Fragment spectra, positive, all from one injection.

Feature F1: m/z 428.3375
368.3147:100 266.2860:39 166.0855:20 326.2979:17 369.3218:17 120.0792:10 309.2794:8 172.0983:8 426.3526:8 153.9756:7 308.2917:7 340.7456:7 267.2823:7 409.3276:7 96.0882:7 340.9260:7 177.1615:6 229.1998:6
C24H46NO5+; most likely C24H45NO5 as [M+H]+. No structure assigned. It comes off at 458 s.
Assigned peaks: m/z 166.0855 C9H12NO2+ | m/z 309.2794 C20H37O2+ | m/z 368.3147 C22H42NO3+
Structure candidates for C24H45NO5 [M+H]+, most likely first: [(2S,3R)-2-acetamido-3-acetyloxyoctadecyl] acetate, CCCCCCCCCCCCCCCC(OC(C)=O)C(COC(C)=O)NC(C)=O: 14% | not listed: 86%

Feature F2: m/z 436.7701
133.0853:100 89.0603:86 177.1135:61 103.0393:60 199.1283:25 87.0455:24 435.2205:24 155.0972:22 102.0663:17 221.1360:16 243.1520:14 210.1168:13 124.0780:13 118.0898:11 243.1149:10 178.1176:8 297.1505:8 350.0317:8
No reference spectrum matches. Formula: undetermined. By mass alone: 103.0393 C4H7O3+, 89.0603 C4H9O2+. Possible markers: 89.0603 (polyethylene glycol unit). It comes off at 198 s.

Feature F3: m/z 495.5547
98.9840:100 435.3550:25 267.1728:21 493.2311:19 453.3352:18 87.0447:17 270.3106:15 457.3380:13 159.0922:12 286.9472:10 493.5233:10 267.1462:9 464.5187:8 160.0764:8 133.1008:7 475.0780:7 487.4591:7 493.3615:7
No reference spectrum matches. Formula: undetermined. By mass alone: 133.1008 C10H13+, 87.0447 C4H7O2+. It comes off at 551 s.

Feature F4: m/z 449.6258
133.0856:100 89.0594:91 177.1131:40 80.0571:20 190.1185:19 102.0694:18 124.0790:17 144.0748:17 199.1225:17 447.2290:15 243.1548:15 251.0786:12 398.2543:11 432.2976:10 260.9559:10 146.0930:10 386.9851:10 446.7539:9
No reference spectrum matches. Formula: undetermined. By mass alone: 89.0594 C4H9O2+. Possible markers: 89.0594 (polyethylene glycol unit). It comes off at 219 s.

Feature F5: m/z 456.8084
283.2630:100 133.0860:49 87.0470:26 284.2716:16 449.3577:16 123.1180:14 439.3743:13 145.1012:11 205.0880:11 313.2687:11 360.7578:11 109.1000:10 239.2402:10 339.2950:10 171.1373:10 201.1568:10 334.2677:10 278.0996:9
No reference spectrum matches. Formula: undetermined. By mass alone: 145.1012 C11H13+, 133.0860 C6H13O3+. Possible markers: 133.0860 (polyethylene glycol unit). It comes off at 444 s.

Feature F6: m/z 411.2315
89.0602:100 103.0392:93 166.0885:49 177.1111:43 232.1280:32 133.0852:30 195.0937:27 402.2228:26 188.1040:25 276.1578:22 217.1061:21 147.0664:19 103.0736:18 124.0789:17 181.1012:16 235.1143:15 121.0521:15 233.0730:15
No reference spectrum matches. Formula: undetermined. By mass alone: 103.0392 C4H7O3+, 89.0602 C4H9O2+. Possible markers: 89.0602 (polyethylene glycol unit). It comes off at 193 s.

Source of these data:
Source: Homo sapiens
Instrument: maXis impact HD
Method: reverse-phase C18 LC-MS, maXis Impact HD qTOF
Material: stool (fecal swab)
Extract: 90% ethanol-water
Dataset: American Gut Phase 1 - Metabolomics
Tags: human, stool, fecal, metabolome
Accession: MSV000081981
